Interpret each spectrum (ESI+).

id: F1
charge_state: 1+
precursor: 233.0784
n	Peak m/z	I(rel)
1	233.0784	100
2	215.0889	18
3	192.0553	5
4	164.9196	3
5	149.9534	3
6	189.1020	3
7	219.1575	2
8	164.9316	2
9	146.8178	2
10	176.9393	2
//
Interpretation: Best ion formula, uncertain: C11H14NaO4+. This scan alone may not settle the call. It comes off at 285 s.

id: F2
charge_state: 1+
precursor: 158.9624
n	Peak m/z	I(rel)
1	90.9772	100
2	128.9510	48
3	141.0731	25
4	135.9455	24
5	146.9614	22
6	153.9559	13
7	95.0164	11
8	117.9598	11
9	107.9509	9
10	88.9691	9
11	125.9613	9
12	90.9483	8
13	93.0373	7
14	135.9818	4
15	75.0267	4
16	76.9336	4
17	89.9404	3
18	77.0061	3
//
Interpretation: Reads as inorganic or metal-containing ion. It comes off at 288 s.

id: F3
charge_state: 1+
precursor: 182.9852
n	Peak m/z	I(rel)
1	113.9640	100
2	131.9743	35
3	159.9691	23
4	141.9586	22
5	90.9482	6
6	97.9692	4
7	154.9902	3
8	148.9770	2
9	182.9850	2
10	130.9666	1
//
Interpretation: Reads as inorganic or metal-containing ion. It comes off at 301 s.

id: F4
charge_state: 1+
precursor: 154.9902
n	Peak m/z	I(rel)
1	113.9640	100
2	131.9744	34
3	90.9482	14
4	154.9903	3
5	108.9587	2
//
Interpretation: Reads as inorganic or metal-containing ion. It comes off at 302 s.

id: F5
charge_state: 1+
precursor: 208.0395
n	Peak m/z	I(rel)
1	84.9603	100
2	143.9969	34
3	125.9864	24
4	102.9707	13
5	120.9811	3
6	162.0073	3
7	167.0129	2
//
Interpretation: Reads as calcium adduct ion (CaC7H10N3O2+). It comes off at 306 s.

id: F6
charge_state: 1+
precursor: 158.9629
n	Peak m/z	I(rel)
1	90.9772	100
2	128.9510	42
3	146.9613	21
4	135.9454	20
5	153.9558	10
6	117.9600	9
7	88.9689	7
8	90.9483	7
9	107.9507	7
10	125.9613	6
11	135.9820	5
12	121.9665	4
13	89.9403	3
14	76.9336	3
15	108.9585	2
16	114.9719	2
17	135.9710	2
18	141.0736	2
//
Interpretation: Reads as inorganic or metal-containing ion. It comes off at 309 s.

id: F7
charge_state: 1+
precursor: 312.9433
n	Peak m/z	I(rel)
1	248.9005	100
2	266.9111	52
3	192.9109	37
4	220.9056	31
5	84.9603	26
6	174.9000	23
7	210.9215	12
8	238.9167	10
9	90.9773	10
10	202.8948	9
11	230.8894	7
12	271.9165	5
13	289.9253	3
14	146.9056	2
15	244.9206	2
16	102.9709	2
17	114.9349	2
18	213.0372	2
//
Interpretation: Reads as inorganic or metal-containing ion. It comes off at 315 s.

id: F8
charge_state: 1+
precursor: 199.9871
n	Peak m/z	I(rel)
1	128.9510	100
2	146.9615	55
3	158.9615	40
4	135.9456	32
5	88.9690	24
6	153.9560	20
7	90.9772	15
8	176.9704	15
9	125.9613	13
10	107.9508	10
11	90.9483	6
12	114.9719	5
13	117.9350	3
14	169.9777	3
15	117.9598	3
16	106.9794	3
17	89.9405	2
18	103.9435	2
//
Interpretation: Reads as inorganic or metal-containing ion. It comes off at 325 s.

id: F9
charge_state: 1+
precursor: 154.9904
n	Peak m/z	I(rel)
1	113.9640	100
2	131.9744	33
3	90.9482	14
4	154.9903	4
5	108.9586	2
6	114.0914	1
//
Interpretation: Reads as inorganic or metal-containing ion. It comes off at 333 s.

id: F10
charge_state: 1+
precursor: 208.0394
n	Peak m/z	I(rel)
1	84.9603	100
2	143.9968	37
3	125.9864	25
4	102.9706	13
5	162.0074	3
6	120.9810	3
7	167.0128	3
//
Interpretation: Reads as calcium adduct ion (CaC7H10N3O2+). It comes off at 337 s.

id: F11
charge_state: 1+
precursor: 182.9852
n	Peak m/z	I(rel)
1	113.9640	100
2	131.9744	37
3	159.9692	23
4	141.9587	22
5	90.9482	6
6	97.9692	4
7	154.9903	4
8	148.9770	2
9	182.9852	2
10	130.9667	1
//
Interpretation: Reads as inorganic or metal-containing ion. It comes off at 343 s.

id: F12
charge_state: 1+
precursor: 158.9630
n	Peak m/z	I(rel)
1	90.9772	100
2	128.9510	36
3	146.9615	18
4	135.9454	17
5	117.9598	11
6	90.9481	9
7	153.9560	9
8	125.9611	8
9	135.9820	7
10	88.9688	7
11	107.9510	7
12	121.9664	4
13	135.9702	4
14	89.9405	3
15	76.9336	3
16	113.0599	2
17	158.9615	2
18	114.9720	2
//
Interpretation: Reads as inorganic or metal-containing ion. It comes off at 346 s.

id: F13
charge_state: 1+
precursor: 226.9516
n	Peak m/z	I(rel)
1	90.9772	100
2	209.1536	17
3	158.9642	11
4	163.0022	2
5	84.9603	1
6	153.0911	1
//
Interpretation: Reads as salt cluster ion (C3HO4F3Na3+). It comes off at 356 s.

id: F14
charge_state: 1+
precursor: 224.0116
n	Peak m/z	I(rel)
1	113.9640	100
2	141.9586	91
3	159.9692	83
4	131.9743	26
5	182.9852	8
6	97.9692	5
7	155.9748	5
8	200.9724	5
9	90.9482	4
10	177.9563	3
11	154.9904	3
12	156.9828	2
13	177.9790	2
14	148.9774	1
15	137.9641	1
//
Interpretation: Reads as inorganic or metal-containing ion. It comes off at 360 s.

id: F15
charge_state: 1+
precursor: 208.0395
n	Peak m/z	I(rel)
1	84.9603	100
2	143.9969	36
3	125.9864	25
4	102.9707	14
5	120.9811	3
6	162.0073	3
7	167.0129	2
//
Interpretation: Reads as calcium adduct ion (CaC7H10N3O2+). It comes off at 368 s.

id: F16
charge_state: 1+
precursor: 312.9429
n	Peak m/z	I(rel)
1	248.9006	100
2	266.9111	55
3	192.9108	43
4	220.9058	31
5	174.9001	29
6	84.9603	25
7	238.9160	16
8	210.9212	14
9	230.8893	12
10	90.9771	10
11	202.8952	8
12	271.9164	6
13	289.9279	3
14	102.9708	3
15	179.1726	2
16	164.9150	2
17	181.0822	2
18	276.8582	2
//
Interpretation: Reads as inorganic or metal-containing ion. It comes off at 374 s.

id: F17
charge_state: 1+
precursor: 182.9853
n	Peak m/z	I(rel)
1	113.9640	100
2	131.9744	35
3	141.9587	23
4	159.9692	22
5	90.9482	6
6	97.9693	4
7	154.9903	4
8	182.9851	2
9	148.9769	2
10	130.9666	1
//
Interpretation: Reads as inorganic or metal-containing ion. It comes off at 375 s.

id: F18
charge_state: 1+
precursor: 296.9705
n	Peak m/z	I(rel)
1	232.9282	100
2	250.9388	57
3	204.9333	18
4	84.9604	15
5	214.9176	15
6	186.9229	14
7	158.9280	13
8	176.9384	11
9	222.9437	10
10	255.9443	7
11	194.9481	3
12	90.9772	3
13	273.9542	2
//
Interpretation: Reads as inorganic or metal-containing ion. It comes off at 379 s.

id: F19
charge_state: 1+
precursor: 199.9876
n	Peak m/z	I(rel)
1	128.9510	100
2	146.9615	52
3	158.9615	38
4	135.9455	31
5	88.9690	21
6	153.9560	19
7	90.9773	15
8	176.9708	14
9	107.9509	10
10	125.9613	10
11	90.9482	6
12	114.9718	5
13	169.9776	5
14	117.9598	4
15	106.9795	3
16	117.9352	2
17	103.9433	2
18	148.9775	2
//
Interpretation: Reads as inorganic or metal-containing ion. It comes off at 381 s.

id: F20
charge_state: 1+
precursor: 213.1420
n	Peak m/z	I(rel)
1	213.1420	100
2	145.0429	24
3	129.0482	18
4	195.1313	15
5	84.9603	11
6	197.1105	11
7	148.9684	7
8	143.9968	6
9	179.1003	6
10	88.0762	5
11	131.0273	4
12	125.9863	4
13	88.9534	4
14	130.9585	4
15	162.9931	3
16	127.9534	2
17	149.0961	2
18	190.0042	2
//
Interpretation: Losses from the precursor: H2O to 195.1313. It comes off at 387 s.

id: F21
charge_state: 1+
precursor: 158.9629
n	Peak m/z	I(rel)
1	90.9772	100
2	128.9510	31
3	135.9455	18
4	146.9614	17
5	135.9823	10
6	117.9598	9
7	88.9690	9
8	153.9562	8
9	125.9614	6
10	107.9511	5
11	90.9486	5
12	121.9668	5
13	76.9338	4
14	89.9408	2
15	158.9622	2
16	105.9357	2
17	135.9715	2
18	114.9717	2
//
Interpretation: Reads as inorganic or metal-containing ion. It comes off at 388 s.

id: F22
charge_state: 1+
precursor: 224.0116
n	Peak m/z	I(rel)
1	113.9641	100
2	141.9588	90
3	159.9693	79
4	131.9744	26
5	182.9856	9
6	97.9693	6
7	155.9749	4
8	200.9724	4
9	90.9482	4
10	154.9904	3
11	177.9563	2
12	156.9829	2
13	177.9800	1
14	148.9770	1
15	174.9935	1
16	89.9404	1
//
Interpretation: Reads as inorganic or metal-containing ion. It comes off at 398 s.

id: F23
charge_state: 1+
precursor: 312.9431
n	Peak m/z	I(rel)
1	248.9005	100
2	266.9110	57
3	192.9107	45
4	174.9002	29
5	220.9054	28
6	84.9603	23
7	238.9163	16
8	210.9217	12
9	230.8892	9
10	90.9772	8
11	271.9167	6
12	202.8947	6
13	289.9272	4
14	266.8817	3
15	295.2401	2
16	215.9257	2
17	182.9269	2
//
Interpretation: Reads as inorganic or metal-containing ion. It comes off at 399 s.

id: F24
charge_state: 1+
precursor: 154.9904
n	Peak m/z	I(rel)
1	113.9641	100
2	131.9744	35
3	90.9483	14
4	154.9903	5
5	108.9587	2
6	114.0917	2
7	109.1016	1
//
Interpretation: Reads as inorganic or metal-containing ion. It comes off at 406 s.

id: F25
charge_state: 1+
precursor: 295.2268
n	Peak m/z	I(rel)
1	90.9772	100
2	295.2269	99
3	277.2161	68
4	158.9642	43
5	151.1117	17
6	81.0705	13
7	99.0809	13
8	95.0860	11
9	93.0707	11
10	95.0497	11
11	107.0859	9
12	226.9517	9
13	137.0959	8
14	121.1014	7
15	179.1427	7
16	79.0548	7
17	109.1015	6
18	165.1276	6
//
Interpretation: Composition C18H31O3+; not identified further. It comes off at 410 s.
Peaks:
  m/z 295.2269 C18H31O3+ precursor
  m/z 277.2161 C18H29O2+ loss of H2O
  m/z 179.1427 C12H19O+ loss of C6H12O2
  m/z 165.1276 C11H17O+ loss of C7H14O2
  m/z 151.1117 C10H15O+ loss of C8H16O2
  m/z 137.0959 C9H13O+ loss of C9H18O2
  m/z 121.1014 C9H13+ loss of C9H18O3
  m/z 109.1015 C8H13+ loss of C10H18O3
  m/z 107.0859 C8H11+ loss of C10H20O3
  m/z 99.0809 C6H11O+ loss of C12H20O2
  m/z 95.0860 C7H11+
  m/z 95.0497 C6H7O+
  m/z 93.0707 C7H9+
  m/z 81.0705 C6H9+
  m/z 79.0548 C6H7+

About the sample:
Acquired on: Q Exactive
Study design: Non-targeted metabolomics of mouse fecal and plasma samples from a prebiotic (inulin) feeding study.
Run type: blank
Study: Plasma and Fecal Samples
Tags: metabolomics, plasma
Repository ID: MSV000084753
